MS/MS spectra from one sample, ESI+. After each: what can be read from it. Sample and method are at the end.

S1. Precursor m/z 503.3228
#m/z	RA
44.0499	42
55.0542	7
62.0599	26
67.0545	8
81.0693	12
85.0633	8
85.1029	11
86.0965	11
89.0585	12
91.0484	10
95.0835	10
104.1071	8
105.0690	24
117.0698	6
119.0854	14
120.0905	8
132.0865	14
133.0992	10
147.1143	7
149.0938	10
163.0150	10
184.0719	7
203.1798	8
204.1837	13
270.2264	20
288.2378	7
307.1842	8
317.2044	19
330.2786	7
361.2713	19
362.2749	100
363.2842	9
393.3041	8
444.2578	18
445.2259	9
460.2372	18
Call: Low-mass fragments fit 119.0854 C9H11+, 117.0698 C9H9+, 105.0690 C8H9+, 104.1071 C5H14NO+, 86.0965 C5H12N+, 81.0693 C6H9+, 67.0545 C5H7+, 62.0599 C2H8NO+, 55.0542 C4H7+, 44.0499 C2H6N+.

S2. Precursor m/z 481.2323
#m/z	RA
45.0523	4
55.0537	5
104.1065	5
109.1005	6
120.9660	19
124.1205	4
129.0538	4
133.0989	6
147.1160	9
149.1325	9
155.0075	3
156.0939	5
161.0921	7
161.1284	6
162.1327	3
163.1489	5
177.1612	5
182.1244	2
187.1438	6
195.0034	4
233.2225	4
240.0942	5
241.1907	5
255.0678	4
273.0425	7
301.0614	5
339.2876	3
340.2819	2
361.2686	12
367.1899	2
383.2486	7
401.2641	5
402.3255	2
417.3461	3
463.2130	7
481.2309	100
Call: Low-mass fragments fit 161.1284 C7H17N2O2+, 161.0921 C6H13N2O3+, 149.1325 C11H17+, 147.1160 C11H15+, 109.1005 C8H13+, 104.1065 C5H14NO+, 55.0537 C4H7+. Commonly read as 104.1065 (choline), though other structures fit.

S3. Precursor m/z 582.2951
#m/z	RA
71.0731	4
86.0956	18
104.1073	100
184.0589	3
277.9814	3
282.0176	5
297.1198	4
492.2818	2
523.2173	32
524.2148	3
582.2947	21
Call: Low-mass fragments fit 104.1073 C5H14NO+, 86.0956 C5H12N+. Commonly read as 104.1073 (choline), 86.0956 (leucine or isoleucine immonium), though other structures fit.

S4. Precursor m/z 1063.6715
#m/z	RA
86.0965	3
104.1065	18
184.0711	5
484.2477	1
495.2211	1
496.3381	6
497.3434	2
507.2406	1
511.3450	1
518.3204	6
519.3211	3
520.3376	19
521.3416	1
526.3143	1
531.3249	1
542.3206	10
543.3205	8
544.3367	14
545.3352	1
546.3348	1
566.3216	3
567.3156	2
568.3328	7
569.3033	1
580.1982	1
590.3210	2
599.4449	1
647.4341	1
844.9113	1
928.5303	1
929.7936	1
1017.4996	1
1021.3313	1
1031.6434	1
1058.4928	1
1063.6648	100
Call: Low-mass fragments fit 104.1065 C5H14NO+, 86.0965 C5H12N+. Commonly read as 104.1065 (choline), though other structures fit.

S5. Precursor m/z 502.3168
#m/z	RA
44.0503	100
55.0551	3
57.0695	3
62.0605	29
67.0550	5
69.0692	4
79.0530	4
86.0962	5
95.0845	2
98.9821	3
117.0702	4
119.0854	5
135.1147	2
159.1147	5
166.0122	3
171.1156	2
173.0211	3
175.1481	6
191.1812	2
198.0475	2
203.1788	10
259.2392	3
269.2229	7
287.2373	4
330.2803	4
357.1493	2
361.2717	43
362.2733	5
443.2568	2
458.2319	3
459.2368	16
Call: Low-mass fragments fit 119.0854 C9H11+, 86.0962 C5H12N+, 62.0605 C2H8NO+.

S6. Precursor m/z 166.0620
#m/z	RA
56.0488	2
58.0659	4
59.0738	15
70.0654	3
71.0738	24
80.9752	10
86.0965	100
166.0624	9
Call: Losses from the precursor: HPO3 to 86.0965. Low-mass fragments fit 86.0965 C5H12N+. Commonly read as 86.0965 (leucine or isoleucine immonium), though other structures fit. Formula candidates: C5H13NO3P+, score 0.24.

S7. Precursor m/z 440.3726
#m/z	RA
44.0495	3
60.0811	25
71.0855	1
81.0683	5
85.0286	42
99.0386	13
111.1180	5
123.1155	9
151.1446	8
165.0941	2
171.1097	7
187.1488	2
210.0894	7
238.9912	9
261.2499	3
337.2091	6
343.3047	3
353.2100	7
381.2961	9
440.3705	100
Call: Ion formula C26H50NO4+; adduct and structure open.

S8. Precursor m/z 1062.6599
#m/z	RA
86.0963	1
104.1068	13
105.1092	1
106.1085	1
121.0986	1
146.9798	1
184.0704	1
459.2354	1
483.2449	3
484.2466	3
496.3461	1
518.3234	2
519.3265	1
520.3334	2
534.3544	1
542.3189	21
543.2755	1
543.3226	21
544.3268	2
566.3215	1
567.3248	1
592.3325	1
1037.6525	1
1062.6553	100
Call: Low-mass fragments fit 104.1068 C5H14NO+, 86.0963 C5H12N+. Commonly read as 104.1068 (choline), though other structures fit.

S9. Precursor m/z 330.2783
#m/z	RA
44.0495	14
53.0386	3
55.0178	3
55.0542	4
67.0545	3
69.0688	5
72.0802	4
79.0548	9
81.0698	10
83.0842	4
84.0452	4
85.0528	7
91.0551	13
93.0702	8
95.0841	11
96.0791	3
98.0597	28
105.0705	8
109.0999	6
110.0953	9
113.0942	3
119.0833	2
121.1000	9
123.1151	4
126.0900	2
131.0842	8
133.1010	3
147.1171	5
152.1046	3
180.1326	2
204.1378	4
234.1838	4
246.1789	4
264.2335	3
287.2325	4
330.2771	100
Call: Low-mass fragments fit 147.1171 C11H15+, 133.1010 C10H13+, 98.0597 C5H8NO+, 93.0702 C7H9+, 81.0698 C6H9+, 72.0802 C4H10N+, 67.0545 C5H7+, 55.0542 C4H7+, 55.0178 C3H3O+, 53.0386 C4H5+, 44.0495 C2H6N+.

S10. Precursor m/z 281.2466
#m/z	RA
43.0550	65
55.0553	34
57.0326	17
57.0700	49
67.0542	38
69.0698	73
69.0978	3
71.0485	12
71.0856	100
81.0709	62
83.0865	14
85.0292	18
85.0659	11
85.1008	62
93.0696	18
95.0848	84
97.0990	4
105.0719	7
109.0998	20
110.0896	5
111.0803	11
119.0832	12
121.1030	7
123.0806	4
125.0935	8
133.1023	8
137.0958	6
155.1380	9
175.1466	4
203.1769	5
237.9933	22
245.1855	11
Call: Formula candidates: C18H33O2+, score 0.51. Assuming C18H33O2+: peaks explained: 137.0958 C9H13O+, 123.0806 C8H11O+, 111.0803 C7H11O+, 95.0848 C7H11+, 93.0696 C7H9+, 85.1008 C6H13+, 85.0292 C4H5O2+, 71.0856 C5H11+, 71.0485 C4H7O+, 69.0698 C5H9+, 67.0542 C5H7+, 57.0700 C4H9+, 57.0326 C3H5O+, 43.0550 C3H7+.

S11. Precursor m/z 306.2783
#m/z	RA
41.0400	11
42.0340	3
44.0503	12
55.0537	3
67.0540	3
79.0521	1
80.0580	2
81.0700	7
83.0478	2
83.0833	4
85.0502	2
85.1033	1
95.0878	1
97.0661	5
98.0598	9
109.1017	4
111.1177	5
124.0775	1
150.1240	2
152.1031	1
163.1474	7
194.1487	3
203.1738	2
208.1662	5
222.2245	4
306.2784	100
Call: Tentative composition C20H36NO+.
Annotated peaks: 42.0340: C2H4N+; 44.0503: C2H6N+; 55.0537: C4H7+; 67.0540: C5H7+; 81.0700: C6H9+; 98.0598: C5H8NO+; 109.1017: C8H13+; 163.1474: C12H19+; 306.2784: C20H36NO+ precursor

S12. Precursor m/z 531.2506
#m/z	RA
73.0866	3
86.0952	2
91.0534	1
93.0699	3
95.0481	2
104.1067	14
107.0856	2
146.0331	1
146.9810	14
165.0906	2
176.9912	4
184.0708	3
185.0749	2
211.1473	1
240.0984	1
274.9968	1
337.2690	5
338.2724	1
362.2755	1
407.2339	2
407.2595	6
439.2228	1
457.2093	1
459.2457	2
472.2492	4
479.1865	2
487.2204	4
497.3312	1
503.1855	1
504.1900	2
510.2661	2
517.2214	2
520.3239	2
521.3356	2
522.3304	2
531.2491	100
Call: Low-mass fragments fit 107.0856 C8H11+, 104.1067 C5H14NO+, 93.0699 C7H9+, 91.0534 C7H7+. Commonly read as 104.1067 (choline), though other structures fit.

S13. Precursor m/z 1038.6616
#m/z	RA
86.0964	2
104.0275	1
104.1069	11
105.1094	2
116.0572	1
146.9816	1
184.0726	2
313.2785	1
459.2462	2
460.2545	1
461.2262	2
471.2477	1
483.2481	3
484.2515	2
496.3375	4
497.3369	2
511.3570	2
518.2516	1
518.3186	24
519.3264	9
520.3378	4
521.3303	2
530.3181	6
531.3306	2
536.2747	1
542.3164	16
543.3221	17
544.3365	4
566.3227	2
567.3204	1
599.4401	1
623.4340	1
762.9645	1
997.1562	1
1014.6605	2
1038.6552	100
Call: Low-mass fragments fit 104.1069 C5H14NO+, 86.0964 C5H12N+. Commonly read as 104.1069 (choline), though other structures fit.

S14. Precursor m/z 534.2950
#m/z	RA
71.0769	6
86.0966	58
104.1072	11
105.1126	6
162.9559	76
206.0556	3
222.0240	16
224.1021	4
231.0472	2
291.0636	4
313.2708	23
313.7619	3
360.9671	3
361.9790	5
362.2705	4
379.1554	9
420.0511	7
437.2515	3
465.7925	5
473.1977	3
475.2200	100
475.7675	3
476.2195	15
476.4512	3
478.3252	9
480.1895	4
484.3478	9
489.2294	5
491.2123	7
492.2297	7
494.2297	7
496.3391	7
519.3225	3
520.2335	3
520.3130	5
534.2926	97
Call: Losses from the precursor: C3H9N to 475.2200. Low-mass fragments fit 105.1126 C3H13N4+, 104.1072 C5H14NO+, 86.0966 C5H12N+. Commonly read as 86.0966 (leucine or isoleucine immonium), though other structures fit.

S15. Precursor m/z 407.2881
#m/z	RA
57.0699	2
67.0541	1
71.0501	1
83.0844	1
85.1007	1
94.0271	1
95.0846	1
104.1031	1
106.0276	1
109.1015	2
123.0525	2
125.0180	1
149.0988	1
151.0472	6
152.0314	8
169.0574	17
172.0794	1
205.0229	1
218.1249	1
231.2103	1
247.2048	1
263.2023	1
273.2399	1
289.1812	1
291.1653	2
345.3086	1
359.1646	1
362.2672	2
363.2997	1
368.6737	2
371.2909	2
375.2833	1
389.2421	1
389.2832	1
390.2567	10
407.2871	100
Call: Likely Gln-C16:0, CCCCCCCCCCCCCCCC(=O)NC(CCC(N)=O)C(=O)O or a close isomer (C21H40N2O4, [M+Na]+). Likely class: Carboxylic acids and derivatives.
Annotated peaks: 57.0699: C4H9+; 67.0541: C5H7+; 83.0844: C6H11+; 85.1007: C6H13+; 94.0271: C3H5NNaO+; 95.0846: C7H11+; 106.0276: C6H4NO+; 109.1015: C8H13+; 123.0525: C4H8N2NaO+; 151.0472: C5H8N2NaO2+; 152.0314: C5H7NNaO3+; 169.0574: C5H10N2NaO3+; 231.2103: C17H27+; 362.2672: C20H37NNaO3+ (CH3NO lost); 371.2909: C20H39N2O4+ (CHNa lost); 407.2871: C21H40N2NaO4+ precursor
Chance of each structure for C21H40N2O4 [M+Na]+: Gln-C16:0, CCCCCCCCCCCCCCCC(=O)NC(CCC(N)=O)C(=O)O: 0.74; none of these: 0.26

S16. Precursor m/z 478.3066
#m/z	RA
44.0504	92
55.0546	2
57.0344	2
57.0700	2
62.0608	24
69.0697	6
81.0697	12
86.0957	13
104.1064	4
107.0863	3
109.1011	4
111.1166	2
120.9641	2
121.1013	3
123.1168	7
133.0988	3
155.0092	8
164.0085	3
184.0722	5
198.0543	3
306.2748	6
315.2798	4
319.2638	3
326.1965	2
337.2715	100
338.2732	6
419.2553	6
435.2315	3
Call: Low-mass fragments fit 123.1168 C9H15+, 86.0957 C5H12N+, 81.0697 C6H9+, 69.0697 C5H9+.

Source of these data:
Species: Homo sapiens
MS platform: 6545 Q-TOF LC/MS
Title: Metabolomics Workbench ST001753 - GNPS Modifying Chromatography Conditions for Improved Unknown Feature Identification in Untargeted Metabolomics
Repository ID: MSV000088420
